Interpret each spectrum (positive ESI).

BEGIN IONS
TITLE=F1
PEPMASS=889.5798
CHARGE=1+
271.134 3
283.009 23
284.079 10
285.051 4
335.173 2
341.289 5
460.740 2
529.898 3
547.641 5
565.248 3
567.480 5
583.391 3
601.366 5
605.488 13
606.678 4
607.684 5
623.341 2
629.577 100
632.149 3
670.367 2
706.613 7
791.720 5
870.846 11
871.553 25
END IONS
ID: Tentative composition C47H86O13P+. A better scan would help confirm this. tR 18.7 min.

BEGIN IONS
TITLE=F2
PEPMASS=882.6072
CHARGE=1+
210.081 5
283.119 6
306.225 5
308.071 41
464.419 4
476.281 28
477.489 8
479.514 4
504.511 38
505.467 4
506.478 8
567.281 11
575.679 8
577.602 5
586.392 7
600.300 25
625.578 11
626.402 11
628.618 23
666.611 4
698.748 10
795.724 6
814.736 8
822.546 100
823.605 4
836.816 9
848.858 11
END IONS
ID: Tentative composition C45H89NO13P+. Another ion of the same compound would help confirm this. tR 18.8 min.

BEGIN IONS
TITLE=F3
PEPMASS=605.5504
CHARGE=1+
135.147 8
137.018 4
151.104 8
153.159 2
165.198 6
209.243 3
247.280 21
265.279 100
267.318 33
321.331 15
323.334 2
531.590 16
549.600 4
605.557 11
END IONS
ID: Ion formula C39H73O4+; adduct and structure open. A better scan would help confirm this. Much of the strong signal is not assigned to this ion. tR 19.0 min.

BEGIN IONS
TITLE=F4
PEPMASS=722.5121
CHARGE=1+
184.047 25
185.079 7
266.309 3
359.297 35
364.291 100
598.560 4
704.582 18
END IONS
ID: Tentative composition C41H73NO7P+. A better scan would help confirm this. tR 19.0 min.

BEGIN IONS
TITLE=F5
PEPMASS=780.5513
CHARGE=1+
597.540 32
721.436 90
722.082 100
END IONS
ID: Tentative composition C42H80NNaO8P+. Much of the strong signal is not assigned to this ion. tR 19.1 min.

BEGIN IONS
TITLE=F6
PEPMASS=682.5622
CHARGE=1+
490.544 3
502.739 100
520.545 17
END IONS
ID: Likely inorganic or metal-containing ion. A better scan would help confirm this. tR 19.2 min.

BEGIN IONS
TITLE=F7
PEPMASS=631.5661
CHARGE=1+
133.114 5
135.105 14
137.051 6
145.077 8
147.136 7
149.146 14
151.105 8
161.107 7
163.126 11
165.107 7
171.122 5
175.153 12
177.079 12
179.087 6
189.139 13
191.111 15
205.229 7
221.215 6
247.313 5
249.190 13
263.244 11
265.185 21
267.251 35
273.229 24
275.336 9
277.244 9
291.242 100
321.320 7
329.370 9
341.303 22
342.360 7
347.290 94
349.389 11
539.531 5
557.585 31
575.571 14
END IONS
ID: Tentative composition C41H75O4+. A better scan would help confirm this. Much of the strong signal is not assigned to this ion. tR 19.2 min.

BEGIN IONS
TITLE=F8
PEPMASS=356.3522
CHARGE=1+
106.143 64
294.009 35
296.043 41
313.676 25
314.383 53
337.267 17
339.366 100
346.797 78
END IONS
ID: Tentative composition C22H46NO2+. Much of the strong signal is not assigned to this ion. tR 19.3 min.

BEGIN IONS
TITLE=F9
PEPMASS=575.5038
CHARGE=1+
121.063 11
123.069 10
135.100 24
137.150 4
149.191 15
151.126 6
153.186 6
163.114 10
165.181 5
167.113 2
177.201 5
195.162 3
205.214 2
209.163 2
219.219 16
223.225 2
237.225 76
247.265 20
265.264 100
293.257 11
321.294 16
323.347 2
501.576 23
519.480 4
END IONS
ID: Tentative composition C37H67O4+. A better scan would help confirm this. Much of the strong signal is not assigned to this ion. tR 19.3 min.

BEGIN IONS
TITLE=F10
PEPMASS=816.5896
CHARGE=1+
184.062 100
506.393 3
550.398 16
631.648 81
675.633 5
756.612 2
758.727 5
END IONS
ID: Tentative composition C48H83NO7P+. A better scan would help confirm this. Much of the strong signal is not assigned to this ion. tR 19.4 min.

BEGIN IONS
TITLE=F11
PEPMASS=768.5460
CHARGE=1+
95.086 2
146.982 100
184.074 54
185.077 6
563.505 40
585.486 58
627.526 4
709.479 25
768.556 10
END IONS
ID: Tentative composition C43H77NO8P+. The selected precursor is its M+2 isotope peak. tR 19.5 min.

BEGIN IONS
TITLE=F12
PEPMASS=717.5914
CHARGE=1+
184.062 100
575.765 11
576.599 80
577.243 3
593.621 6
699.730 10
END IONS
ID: A weak lead: PE-Cer 38:1;O2, C40H81N2O6P, [M+H]+. A better scan would help confirm this. tR 19.5 min.

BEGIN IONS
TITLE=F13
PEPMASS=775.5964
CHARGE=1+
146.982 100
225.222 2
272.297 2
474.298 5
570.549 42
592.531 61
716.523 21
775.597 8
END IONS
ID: Tentative composition C42H84N2O8P+. A better scan would help confirm this. tR 19.6 min.
Annotated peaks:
- 474.298 C24H45NO6P+
- 570.549 C38H70N2O+•
- 592.531 C37H70NO4+ (loss of C5H14NO4P)
- 716.523 C39H75NO8P+ (loss of C3H9N)
- 775.597 C42H84N2O8P+ (precursor)

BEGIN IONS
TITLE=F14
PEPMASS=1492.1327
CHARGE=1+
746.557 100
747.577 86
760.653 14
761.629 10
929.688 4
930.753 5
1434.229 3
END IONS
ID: Tentative composition C82H161N2O16P2+. Another ion of the same compound would help confirm this. Much of the strong signal is not assigned to this ion. tR 19.7 min.

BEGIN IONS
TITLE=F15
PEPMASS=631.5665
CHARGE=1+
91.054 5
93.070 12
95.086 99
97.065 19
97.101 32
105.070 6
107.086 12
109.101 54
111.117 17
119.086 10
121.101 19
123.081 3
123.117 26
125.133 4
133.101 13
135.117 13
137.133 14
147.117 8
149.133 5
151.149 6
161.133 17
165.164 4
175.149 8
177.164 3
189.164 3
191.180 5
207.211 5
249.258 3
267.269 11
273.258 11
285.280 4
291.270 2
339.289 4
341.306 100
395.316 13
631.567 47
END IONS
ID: Likely formula C41H76O5 ([M+H-H2O]+, ion C41H75O4+). Class: Glycerolipids. tR 19.7 min.
Annotated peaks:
- 91.054 C7H7+
- 93.070 C7H9+
- 95.086 C7H11+
- 97.065 C6H9O+
- 97.101 C7H13+
- 105.070 C8H9+
- 107.086 C8H11+
- 109.101 C8H13+
- 111.117 C8H15+
- 119.086 C9H11+
- 121.101 C9H13+
- 123.117 C9H15+
- 125.133 C9H17+
- 133.101 C10H13+
- 135.117 C10H15+
- 137.133 C10H17+
- 147.117 C11H15+
- 149.133 C11H17+
- 151.149 C11H19+
- 161.133 C12H17+
- 175.149 C13H19+
- 191.180 C14H23+
- 207.211 C15H27+
- 267.269 C18H35O+
- 273.258 C20H33+
- 285.280 C18H37O2+
- 339.289 C21H39O3+
- 341.306 C21H41O3+
- 395.316 C24H43O4+
- 631.567 C41H75O4+ (precursor)

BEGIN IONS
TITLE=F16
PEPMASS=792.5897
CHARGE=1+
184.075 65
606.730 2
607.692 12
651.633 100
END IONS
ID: Likely formula C46H82NO7P ([M+H]+, ion C46H83NO7P+). tR 19.7 min.
Annotated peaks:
- 651.633 C45H81NO+•

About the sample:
Source: Homo sapiens
Acquired on: LTQ Orbitrap Velos
Sample: time: 48 h; material: cells; strain: HEK293T
Data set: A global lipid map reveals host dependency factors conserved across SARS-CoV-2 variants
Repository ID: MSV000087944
